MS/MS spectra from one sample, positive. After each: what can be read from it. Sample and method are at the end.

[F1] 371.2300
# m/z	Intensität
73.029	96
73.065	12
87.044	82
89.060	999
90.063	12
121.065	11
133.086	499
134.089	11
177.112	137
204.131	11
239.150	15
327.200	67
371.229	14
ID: Likely Octaethylene glycol, OCCOCCOCCOCCOCCOCCOCCOCCO or a close isomer (C16H34O9, [M+H]+). (p = 0.77). RT 9.0 min.
Annotated peaks: 371.229 C16H35O9+ (precursor); 327.200 C14H31O8+ (loss of C2H4O); 177.112 C8H17O4+; 133.086 C6H13O3+; 89.060 C4H9O2+; 87.044 C4H7O2+; 73.029 C3H5O2+
Candidates for C16H34O9 [M+H]+, with the chance of each: 33% Octaethylene glycol, OCCOCCOCCOCCOCCOCCOCCOCCO; 67% none of these

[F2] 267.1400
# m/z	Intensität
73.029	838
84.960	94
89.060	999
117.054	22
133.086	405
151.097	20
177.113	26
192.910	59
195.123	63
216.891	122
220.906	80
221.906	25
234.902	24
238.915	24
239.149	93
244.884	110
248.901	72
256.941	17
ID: Fragments with one fitting formula: 89.060 C4H9O2+, 73.029 C3H5O2+. No formula scored well. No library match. RT 8.8 min.

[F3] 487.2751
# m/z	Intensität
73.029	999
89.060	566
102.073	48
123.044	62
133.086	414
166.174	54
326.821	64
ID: Tentative composition C21H43O12+. (p = 0.54). RT 9.1 min.
Annotated peaks: 133.086 C6H13O3+; 123.044 C7H7O2+; 89.060 C4H9O2+; 73.029 C3H5O2+
Candidates for C21H42O12 [M+H]+, with the chance of each: 14% O=COCCOCCOCCOCCOCCOCCOCCOCCOCCOCCO (in silico); 86% none of these

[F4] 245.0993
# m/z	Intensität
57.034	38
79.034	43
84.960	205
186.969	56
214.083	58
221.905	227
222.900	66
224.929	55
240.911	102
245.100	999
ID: Reads as inorganic or metal-containing ion. A better scan would help confirm this. (p = 0.78). RT 8.9 min.

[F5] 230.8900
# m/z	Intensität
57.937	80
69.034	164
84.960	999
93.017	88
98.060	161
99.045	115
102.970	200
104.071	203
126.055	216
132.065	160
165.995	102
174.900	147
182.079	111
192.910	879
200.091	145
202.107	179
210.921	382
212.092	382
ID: Reads as inorganic or metal-containing ion. A better scan would help confirm this. (p = 0.78). RT 9.0 min.

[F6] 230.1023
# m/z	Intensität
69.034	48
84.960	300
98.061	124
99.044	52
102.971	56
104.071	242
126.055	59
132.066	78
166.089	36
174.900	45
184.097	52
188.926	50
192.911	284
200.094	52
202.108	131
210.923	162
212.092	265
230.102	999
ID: Composition C10H16NO5+; not identified further. A better scan would help confirm this. (p = 0.97). RT 9.0 min.
Annotated peaks: 230.102 C10H16NO5+ (precursor); 212.092 C10H14NO4+ (loss of H2O); 202.108 C9H16NO4+ (loss of CO); 184.097 C9H14NO3+ (loss of CH2O2); 132.066 C5H10NO3+ (loss of C5H6O2); 126.055 C6H8NO2+; 104.071 C4H10NO2+; 99.044 C5H7O2+; 98.061 C5H8NO+; 69.034 C4H5O+

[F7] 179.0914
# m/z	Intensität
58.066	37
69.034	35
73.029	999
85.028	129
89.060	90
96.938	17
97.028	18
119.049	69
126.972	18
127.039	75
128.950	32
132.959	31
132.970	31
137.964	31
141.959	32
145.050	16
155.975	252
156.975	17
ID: Tentative composition C7H15O5+. (p = 0.66). RT 9.0 min.
Annotated peaks: 127.039 C6H7O3+ (loss of CH8O2); 89.060 C4H9O2+ (loss of C3H6O3); 85.028 C4H5O2+ (loss of C3H10O3); 73.029 C3H5O2+
Candidates for C7H14O5 [M+H]+, with the chance of each: 14% 2-ethoxyoxane-3,4,5-triol, CCOC1OCC(O)C(O)C1O; 7% OCCOCCOC1OCCO1 (in silico); 4% 2-[2-(2-hydroxyethoxy)ethoxy]ethyl formate, O=COCCOCCOCCO; 4% 4-(1,3-dioxolan-2-yl)butane-1,2,3-triol, OCC(O)C(O)CC1OCCO1; 71% none of these

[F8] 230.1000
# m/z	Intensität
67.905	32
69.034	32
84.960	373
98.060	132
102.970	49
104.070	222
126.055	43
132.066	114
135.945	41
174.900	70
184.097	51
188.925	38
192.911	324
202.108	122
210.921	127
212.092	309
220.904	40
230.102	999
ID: Fragments with one fitting formula: 132.066 C5H10NO3+, 104.070 C4H10NO2+. No formula scored well. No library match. RT 8.9 min.

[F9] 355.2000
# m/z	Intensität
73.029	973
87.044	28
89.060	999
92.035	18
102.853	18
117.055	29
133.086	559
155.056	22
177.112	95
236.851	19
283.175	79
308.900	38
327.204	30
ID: Fragments with one fitting formula: 133.086 C6H13O3+, 89.060 C4H9O2+, 73.029 C3H5O2+. Tentative formulas, best first: C17H33NaO4P+, score 0.22. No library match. RT 8.9 min.

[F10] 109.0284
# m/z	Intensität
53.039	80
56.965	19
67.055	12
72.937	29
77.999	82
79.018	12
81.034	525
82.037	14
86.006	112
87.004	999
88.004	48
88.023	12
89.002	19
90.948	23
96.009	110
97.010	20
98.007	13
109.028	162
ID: Composition C6H5O2+; not identified further. Some main peaks are unassigned, so the spectrum may be mixed. RT 9.0 min.

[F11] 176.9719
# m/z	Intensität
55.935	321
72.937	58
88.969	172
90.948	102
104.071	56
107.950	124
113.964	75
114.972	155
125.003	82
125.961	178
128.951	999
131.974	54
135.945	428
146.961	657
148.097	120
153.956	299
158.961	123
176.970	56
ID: Reads as inorganic or metal-containing ion. (p = 0.80). RT 8.9 min.

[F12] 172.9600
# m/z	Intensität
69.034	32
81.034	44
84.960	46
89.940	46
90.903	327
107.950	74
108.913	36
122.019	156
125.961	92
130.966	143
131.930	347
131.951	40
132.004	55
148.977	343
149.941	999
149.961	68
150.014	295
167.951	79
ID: Reads as inorganic or metal-containing ion. (p = 0.80). RT 9.1 min.

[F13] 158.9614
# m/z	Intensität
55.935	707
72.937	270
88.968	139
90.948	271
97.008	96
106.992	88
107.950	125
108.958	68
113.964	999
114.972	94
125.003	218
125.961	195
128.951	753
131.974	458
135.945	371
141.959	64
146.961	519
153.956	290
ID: Reads as inorganic or metal-containing ion. (p = 0.80). RT 9.1 min.

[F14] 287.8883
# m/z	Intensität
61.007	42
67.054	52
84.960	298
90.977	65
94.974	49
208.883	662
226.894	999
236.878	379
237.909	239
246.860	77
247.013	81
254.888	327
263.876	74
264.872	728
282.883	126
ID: Reads as inorganic or metal-containing ion. (p = 0.80). RT 8.9 min.

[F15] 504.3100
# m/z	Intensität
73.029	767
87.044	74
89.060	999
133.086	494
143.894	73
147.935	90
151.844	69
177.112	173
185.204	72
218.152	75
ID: Fragments with one fitting formula: 133.086 C6H13O3+, 89.060 C4H9O2+, 87.044 C4H7O2+, 73.029 C3H5O2+. No formula scored well. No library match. RT 8.9 min.

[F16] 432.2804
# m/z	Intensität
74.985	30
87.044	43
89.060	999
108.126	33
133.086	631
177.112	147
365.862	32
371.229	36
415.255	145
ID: Likely Nonaethylene glycol, OCCOCCOCCOCCOCCOCCOCCOCCOCCO (C18H38O10, [M+NH4]+). (p = 0.88). RT 9.1 min.
Annotated peaks: 415.255 C18H39O10+ (loss of NH3); 177.112 C8H17O4+ from *CCOCCOCCOCCO; 133.086 C6H13O3+ from *CCOCCOCCO; 89.060 C4H9O2+ from *CCOCCO; 87.044 C4H7O2+
Candidates for C18H38O10 [M+NH4]+, with the chance of each: 88% Nonaethylene glycol, OCCOCCOCCOCCOCCOCCOCCOCCOCCO; 12% none of these

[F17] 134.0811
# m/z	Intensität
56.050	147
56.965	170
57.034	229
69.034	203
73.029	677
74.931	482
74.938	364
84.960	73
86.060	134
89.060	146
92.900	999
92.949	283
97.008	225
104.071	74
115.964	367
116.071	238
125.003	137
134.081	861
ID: Composition C5H12NO3+; not identified further. Some main peaks are unassigned, so the spectrum may be mixed. RT 9.0 min.

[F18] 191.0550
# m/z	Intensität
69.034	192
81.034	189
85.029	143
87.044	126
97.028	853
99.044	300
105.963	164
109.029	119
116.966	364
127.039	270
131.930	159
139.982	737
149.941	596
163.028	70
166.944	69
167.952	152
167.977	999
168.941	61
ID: Tentative composition C7H11O6+. May be an in-source fragment. Some main peaks are unassigned, so the spectrum may be mixed. RT 8.8 min.

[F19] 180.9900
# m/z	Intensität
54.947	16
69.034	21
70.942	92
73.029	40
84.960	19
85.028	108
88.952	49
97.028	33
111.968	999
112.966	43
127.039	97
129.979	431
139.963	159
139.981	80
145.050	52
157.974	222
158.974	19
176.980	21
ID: Reads as inorganic or metal-containing ion. (p = 0.80). RT 8.8 min.

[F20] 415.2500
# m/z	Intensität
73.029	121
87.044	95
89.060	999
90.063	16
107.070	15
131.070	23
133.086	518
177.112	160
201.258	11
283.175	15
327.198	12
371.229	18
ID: Fragments with one fitting formula: 133.086 C6H13O3+, 89.060 C4H9O2+, 87.044 C4H7O2+, 73.029 C3H5O2+. Tentative formulas, best first: C22H39O5S+, score 0.16. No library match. RT 9.1 min.

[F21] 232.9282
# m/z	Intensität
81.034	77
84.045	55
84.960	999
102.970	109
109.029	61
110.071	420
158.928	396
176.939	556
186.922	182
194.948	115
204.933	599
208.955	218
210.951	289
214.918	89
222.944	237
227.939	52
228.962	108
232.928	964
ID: Reads as inorganic or metal-containing ion. (p = 0.80). RT 8.8 min.

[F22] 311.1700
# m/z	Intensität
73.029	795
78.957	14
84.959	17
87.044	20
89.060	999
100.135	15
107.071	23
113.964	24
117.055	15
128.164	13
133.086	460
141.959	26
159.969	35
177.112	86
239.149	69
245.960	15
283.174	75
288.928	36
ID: [M+H]+ of C13H26O8; a weak lead is O=COCCOCCOCCOCCOCCOCCO or something close to it. Class: Carboxylic acids and derivatives. (p = 0.52). RT 9.1 min.
Annotated peaks: 283.174 C12H27O7+ (loss of CO); 239.149 C10H23O6+ (loss of C3H4O2); 177.112 C8H17O4+; 133.086 C6H13O3+; 89.060 C4H9O2+; 73.029 C3H5O2+
Candidates for C13H26O8 [M+H]+, with the chance of each: 41% O=COCCOCCOCCOCCOCCOCCO; 3% O=C(O)CCOCCOCCOCCOCCOCCO; 56% none of these

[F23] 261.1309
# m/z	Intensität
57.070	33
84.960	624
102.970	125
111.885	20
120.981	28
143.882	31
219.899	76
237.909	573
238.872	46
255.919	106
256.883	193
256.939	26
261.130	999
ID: Composition C10H22NaO6+; not identified further. Another ion of the same compound would help confirm this. Some main peaks are unassigned, so the spectrum may be mixed. RT 8.8 min.

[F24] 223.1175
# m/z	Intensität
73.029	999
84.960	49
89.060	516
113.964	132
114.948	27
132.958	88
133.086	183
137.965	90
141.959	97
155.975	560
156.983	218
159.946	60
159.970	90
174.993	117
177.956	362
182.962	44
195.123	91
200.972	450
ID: [M+H]+ of C9H18O6; a weak lead is 2-[2-[2-(2-hydroxyethoxy)ethoxy]ethoxy]ethyl formate, O=COCCOCCOCCOCCO or something close to it. Some main peaks are unassigned, so the spectrum may be mixed. RT 8.8 min.

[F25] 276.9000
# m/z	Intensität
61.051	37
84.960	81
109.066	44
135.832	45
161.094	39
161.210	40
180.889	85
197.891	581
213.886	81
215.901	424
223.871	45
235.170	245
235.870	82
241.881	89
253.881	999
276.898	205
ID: Reads as inorganic or metal-containing ion. (p = 0.80). RT 8.9 min.

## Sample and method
Source given for the study: environmental samples
MS platform: Q Exactive
Preparation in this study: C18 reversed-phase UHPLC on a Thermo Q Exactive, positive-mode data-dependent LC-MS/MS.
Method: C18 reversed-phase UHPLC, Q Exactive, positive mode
Title: EMP 500 Metabolomics
Tags: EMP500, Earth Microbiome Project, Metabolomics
